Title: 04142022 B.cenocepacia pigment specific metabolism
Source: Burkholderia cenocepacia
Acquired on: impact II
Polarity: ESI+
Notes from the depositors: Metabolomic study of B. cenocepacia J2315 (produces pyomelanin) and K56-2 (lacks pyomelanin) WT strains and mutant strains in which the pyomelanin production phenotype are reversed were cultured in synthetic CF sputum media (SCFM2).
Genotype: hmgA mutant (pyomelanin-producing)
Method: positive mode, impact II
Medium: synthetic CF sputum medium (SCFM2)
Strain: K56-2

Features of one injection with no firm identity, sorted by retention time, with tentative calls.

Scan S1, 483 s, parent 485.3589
70.065 (0.11) [C4H8N+]; 95.085 (0.03);
112.076 (1.00) [C6H10NO+]; 113.079 (0.06);
126.092 (0.03); 129.102 (0.09) [C6H13N2O+];
130.086 (0.11) [C6H12NO2+]; 154.086 (0.05) [C8H12NO2+];
172.097 (0.23) [C8H14NO3+]; 189.123 (0.41) [C8H17N2O3+];
449.337 (0.05) [C26H45N2O4+ loss of 2 H2O]; 451.351 (0.11);
467.348 (0.40) [C26H47N2O5+ loss of H2O]; 468.353 (0.12);
469.361 (0.09); 485.358 (0.20) [C26H49N2O6+ (precursor)]
Call: [M+H]+ of C26H48N2O6; a weak lead is CC(=O)NCCCCC(NC(=O)CCCCCCCCCCCCCCCCC(=O)O)C(=O)O or something close to it.
Ranked candidates for C26H48N2O6 [M+H]+: CC(=O)NCCCCC(NC(=O)CCCCCCCCCCCCCCCCC(=O)O)C(=O)O: 0.40 | CC(=O)NC(CCCCNC(=O)CCCCCCCCCCCCCCCCC(=O)O)C(=O)O (in silico): 0.06 | CCCNC(=O)CCC(NC(=O)CCCCCCCCCCCCCCCCC(=O)O)C(=O)O: 0.05 | something else: 0.49

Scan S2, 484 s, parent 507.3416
194.079 (0.10) [C8H13NNaO3+]; 211.105 (0.08) [C8H16N2NaO3+];
279.156 (0.04) [C14H24NaO4+]; 505.334 (0.16);
507.340 (1.00)
Call: C26H48N2NaO6+; most likely C26H48N2O6 as [M+Na]+. No structure assigned. This ion alone may not settle the call.

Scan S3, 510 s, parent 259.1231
115.054 (0.11) [C9H7+]; 130.064 (0.03);
142.066 (0.05) [C10H8N+]; 181.076 (0.10) [C12H9N2+ loss of C6H6];
257.107 (0.04); 259.123 (1.00) [C18H15N2+ (precursor)]
Call: C18H15N2+; most likely C18H14N2 as [M+H]+. No structure assigned.
Ranked candidates: Marinoquinoline C, c1ccc(Cc2nc3ccccc3c3cc[nH]c23)cc1 as [M+H]+: 0.27 | 2-methyl-1-phenyl-9H-pyrido[3,4-b]indol-2-ium, C[n+]1ccc2c([nH]c3ccccc32)c1-c1ccccc1 as [M]+: 0.08 | 3-[1-(1H-indol-3-yl)ethenyl]-1H-indole, C=C(c1c[nH]c2ccccc12)c1c[nH]c2ccccc12 as [M+H]+: 0.05 | something else: 0.60

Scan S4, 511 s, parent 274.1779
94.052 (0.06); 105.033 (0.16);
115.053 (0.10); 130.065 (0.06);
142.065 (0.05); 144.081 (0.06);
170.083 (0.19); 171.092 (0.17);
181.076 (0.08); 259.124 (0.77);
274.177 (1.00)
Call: No confident match or formula.

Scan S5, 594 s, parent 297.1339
81.070 (0.04); 105.070 (0.14) [C8H9+];
107.085 (0.07) [C8H11+]; 133.065 (1.00) [C9H9O+];
134.068 (0.12); 183.092 (0.26);
222.103 (0.17)
Call: C15H21O6+; most likely C15H20O6 as [M+H]+. No structure assigned.

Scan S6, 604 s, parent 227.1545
91.054 (0.04) [C7H7+]; 107.060 (0.28) [C6H7N2+];
135.080 (0.04); 156.081 (0.06) [C11H10N+ loss of C4H9N];
183.093 (0.10); 184.100 (0.24) [C12H12N2+•];
185.106 (0.13); 225.142 (0.05);
227.154 (1.00) [C15H19N2+ (precursor)]
Call: Likely N-Isopropyl-N-phenyl-p-phenylenediamine, CC(C)Nc1ccc(Nc2ccccc2)cc1 (C15H18N2, [M+H]+). Likely class: Organonitrogen compounds.
Ranked candidates for C15H18N2 [M+H]+: N-Isopropyl-N-phenyl-p-phenylenediamine, CC(C)Nc1ccc(Nc2ccccc2)cc1: 0.89 | something else: 0.11

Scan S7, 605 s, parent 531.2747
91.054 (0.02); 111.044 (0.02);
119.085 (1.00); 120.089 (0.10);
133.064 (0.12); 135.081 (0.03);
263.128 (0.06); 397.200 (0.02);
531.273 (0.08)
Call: Candidate ion formulas, none certain: C25H43N2O8S+ 0.10. Low-mass fragments fit 119.085 C9H11+.

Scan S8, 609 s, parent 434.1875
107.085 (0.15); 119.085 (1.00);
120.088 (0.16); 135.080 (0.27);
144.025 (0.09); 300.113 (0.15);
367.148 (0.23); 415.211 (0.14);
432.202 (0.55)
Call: Low-mass fragments fit 135.080 C9H11O+, 119.085 C9H11+, 107.085 C8H11+.
